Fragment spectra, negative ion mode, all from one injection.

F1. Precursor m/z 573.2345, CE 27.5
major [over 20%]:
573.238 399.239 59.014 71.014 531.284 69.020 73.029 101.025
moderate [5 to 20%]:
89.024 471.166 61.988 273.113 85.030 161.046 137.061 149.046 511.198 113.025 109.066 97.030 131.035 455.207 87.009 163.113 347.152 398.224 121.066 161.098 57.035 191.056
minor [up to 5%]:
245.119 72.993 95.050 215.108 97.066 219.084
Ion formula probably C30H37O11-. Confidence 0.60.
Assigned peaks: 573.238 C30H37O11- precursor | 511.198 C28H31O9- (C2H6O2 lost) | 471.166 C25H27O9- | 455.207 C26H31O7- | 347.152 C19H23O6- | 273.113 C16H17O4- | 245.119 C15H17O3- | 215.108 C14H15O2- | 191.056 C7H11O6- | 163.113 C11H15O- | 161.098 C11H13O- | 161.046 C6H9O5- | 149.046 C5H9O5- | 137.061 C8H9O2- | 131.035 C5H7O4- | 121.066 C8H9O- | 113.025 C5H5O3- | 109.066 C7H9O- | 101.025 C4H5O3- | 97.066 C6H9O- | 97.030 C5H5O2- | 95.050 C6H7O- | 89.024 C3H5O3- | 87.009 C3H3O3- | 85.030 C4H5O2- | 73.029 C3H5O2- | 72.993 C2HO3- | 71.014 C3H3O2- | 59.014 C2H3O2- | 57.035 C3H5O-

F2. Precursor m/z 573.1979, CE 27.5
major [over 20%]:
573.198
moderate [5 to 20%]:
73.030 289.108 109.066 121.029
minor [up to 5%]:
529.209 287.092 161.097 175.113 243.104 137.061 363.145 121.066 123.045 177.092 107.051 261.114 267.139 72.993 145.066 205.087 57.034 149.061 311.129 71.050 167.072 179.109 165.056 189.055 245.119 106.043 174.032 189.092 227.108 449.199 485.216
Ion formula probably C29H33O12-. Confidence 0.82.
Assigned peaks: 573.198 C29H33O12- precursor | 529.209 C28H33O10- (CO2 lost) | 363.145 C19H23O7- | 311.129 C19H19O4- | 289.108 C16H17O5- | 267.139 C18H19O2- | 261.114 C15H17O4- | 245.119 C15H17O3- | 243.104 C15H15O3- | 227.108 C15H15O2- | 205.087 C12H13O3- | 189.092 C12H13O2- | 179.109 C11H15O2- | 177.092 C11H13O2- | 175.113 C12H15O- | 174.032 C10H6O3-• | 167.072 C9H11O3- | 165.056 C9H9O3- | 161.097 C11H13O- | 149.061 C9H9O2- | 145.066 C10H9O- | 137.061 C8H9O2- | 123.045 C7H7O2- | 121.066 C8H9O- | 121.029 C7H5O2- | 109.066 C7H9O- | 107.051 C7H7O- | 106.043 C7H6O-• | 73.030 C3H5O2- | 72.993 C2HO3- | 71.050 C4H7O- | 57.034 C3H5O-
Chance of each structure: Solanaceae, CC1C(=O)OC2CC1(C)C1C(=O)C3(O)OC14C(O)(CCC1C3C(O)C=C3C=CCC(=O)C31C)C(=O)OC24C as [M+HCOO]- (24%) | CC1C(=O)C2(C)CCC34CC56OC(=O)CC5(O)OC(C)(C)C6CC5OC53C(=O)C3(OC5C(OC(=O)C5(C)O)C1C23)O4 as [M-H]- (3%) | none of these (73%)

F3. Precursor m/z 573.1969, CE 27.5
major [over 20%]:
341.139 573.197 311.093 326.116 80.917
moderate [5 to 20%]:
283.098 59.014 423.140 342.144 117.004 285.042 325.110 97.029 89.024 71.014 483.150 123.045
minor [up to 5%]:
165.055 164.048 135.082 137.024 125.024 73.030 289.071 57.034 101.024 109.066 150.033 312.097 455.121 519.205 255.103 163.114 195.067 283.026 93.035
Low-mass fragments fit 123.045 C7H7O2-, 97.029 C5H5O2-, 89.024 C3H5O3-, 71.014 C3H3O2-, 59.014 C2H3O2-. Formula: undetermined. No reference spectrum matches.

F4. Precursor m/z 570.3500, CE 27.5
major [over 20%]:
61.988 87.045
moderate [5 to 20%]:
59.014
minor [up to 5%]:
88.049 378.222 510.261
Tentative formulas, best first: C26H52NO12- (score 0.88, explains 81%). Under C26H52NO12-: main product ions: 87.045 C4H7O2-, 59.014 C2H3O2-. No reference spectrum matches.

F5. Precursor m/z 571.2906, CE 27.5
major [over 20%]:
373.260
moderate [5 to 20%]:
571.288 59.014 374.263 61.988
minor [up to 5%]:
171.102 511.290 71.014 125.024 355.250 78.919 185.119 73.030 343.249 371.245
Ion formula probably C26H48ClO11-. Confidence 0.66.
Assigned peaks: 571.288 C26H48ClO11- precursor | 373.260 C20H37O6- | 171.102 C9H15O3- | 59.014 C2H3O2-

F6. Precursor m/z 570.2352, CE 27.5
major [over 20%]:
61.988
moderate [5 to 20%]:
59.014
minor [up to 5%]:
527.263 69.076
Low-mass fragments fit 59.014 C2H3O2-. Tentative formulas, best first: C30H36NO10- (score 0.80, explains 81%). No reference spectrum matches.

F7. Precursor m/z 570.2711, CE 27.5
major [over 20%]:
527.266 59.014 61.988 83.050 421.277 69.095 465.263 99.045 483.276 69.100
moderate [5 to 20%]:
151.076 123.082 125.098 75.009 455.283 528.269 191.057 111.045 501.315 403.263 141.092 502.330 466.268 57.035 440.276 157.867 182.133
Ion formula probably C31H40NO9-. Confidence 0.60.
Assigned peaks: 527.266 C30H39O8- (HNCO lost) | 483.276 C29H39O6- (C2HNO3 lost) | 421.277 C28H37O3- | 191.057 C7H11O6- | 151.076 C9H11O2- | 141.092 C8H13O2- | 125.098 C8H13O- | 123.082 C8H11O- | 111.045 C6H7O2- | 99.045 C5H7O2- | 83.050 C5H7O- | 75.009 C2H3O3- | 59.014 C2H3O2- | 57.035 C3H5O-

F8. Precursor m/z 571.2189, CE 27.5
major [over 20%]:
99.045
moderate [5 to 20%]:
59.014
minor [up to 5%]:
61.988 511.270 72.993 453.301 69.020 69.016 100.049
Ion formula probably C30H35O11-. Confidence 0.84.
Assigned peaks: 99.045 C5H7O2- | 59.014 C2H3O2-

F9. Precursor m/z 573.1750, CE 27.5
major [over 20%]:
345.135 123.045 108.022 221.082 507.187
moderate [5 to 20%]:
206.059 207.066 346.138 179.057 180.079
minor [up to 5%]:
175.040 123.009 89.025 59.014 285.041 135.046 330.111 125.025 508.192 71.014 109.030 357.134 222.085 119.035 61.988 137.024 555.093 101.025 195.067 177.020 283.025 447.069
Ion formula probably C26H34ClO12-. Confidence 0.84.
Assigned peaks: 507.187 C25H31O11- (CH3ClO lost) | 345.135 C19H21O6- | 221.082 C12H13O4- | 207.066 C11H11O4- | 206.059 C11H10O4-• | 179.057 C6H11O6- | 175.040 C10H7O3- | 123.045 C7H7O2- | 108.022 C6H4O2-• | 89.025 C3H5O3- | 59.014 C2H3O2-

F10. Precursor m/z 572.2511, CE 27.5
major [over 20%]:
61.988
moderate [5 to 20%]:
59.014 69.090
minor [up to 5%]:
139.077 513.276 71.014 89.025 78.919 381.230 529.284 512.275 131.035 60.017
Low-mass fragments fit 59.014 C2H3O2-. Tentative formulas, best first: C30H38NO10- (score 0.50, explains 70%). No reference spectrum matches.

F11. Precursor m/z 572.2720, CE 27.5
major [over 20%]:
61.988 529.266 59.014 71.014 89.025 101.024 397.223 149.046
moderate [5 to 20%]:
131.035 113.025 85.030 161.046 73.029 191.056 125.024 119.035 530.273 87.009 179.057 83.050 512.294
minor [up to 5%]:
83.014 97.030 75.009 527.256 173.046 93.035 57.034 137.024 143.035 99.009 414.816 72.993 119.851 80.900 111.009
Ion formula probably C27H42NO12-. Confidence 0.65.
Assigned peaks: 529.266 C26H41O11- (HNCO lost) | 397.223 C21H33O7- | 191.056 C7H11O6- | 179.057 C6H11O6- | 161.046 C6H9O5- | 149.046 C5H9O5- | 131.035 C5H7O4- | 125.024 C6H5O3- | 119.035 C4H7O4- | 113.025 C5H5O3- | 101.024 C4H5O3- | 97.030 C5H5O2- | 89.025 C3H5O3- | 87.009 C3H3O3- | 85.030 C4H5O2- | 83.050 C5H7O- | 83.014 C4H3O2- | 75.009 C2H3O3- | 73.029 C3H5O2- | 71.014 C3H3O2- | 59.014 C2H3O2-

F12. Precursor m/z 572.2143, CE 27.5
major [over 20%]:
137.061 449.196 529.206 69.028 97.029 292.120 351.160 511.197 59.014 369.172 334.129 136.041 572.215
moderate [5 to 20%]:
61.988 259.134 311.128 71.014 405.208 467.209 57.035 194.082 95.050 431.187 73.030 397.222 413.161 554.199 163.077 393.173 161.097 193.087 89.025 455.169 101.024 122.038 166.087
Low-mass fragments fit 101.024 C4H5O3-, 97.029 C5H5O2-, 95.050 C6H7O-, 89.025 C3H5O3-, 73.030 C3H5O2-, 71.014 C3H3O2-, 59.014 C2H3O2-, 57.035 C3H5O-. Formula: undetermined. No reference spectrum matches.

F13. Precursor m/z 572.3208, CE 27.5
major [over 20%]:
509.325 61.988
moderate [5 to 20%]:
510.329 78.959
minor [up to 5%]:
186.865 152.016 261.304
Tentative formulas, best first: C25H51NO11P- (score 0.80, explains 78%). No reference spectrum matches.

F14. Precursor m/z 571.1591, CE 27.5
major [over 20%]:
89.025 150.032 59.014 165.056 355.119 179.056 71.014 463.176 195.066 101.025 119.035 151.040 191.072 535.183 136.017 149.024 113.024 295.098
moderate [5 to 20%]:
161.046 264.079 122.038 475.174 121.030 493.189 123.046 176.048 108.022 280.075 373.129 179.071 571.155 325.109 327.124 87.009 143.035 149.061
Ion formula probably C26H32ClO12-. Confidence 0.89.
Assigned peaks: 571.155 C26H32ClO12- precursor | 535.183 C26H31O12- (HCl lost) | 373.129 C20H21O7- | 355.119 C20H19O6- | 327.124 C19H19O5- | 325.109 C19H17O5- | 295.098 C18H15O4- | 280.075 C17H12O4-• | 264.079 C17H12O3-• | 195.066 C10H11O4- | 191.072 C11H11O3- | 179.071 C10H11O3- | 179.056 C6H11O6- | 176.048 C10H8O3-• | 165.056 C9H9O3- | 161.046 C6H9O5- | 151.040 C8H7O3- | 150.032 C8H6O3-• | 149.061 C9H9O2- | 149.024 C8H5O3- | 143.035 C6H7O4- | 136.017 C7H4O3-• | 123.046 C7H7O2- | 122.038 C7H6O2-• | 121.030 C7H5O2- | 119.035 C4H7O4- | 113.024 C5H5O3- | 108.022 C6H4O2-• | 101.025 C4H5O3- | 89.025 C3H5O3- | 87.009 C3H3O3- | 71.014 C3H3O2- | 59.014 C2H3O2-

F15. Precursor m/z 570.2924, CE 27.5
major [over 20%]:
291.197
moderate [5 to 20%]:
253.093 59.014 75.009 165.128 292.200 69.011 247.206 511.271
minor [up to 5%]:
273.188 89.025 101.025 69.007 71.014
Low-mass fragments fit 165.128 C11H17O-, 75.009 C2H3O3-, 59.014 C2H3O2-. Formula: undetermined. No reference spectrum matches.

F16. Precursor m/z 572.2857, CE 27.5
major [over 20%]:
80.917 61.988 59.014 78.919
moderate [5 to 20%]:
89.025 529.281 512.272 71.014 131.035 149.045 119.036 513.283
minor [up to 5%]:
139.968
Neutral losses: HNCO to 529.281. Low-mass fragments fit 131.035 C5H7O4-, 119.036 C4H7O4-, 89.025 C3H5O3-, 71.014 C3H3O2-, 59.014 C2H3O2-. Formula: undetermined. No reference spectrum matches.

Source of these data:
Organism listed for the study: Schisandra chinensis
Acquired on: Q Exactive
Dataset: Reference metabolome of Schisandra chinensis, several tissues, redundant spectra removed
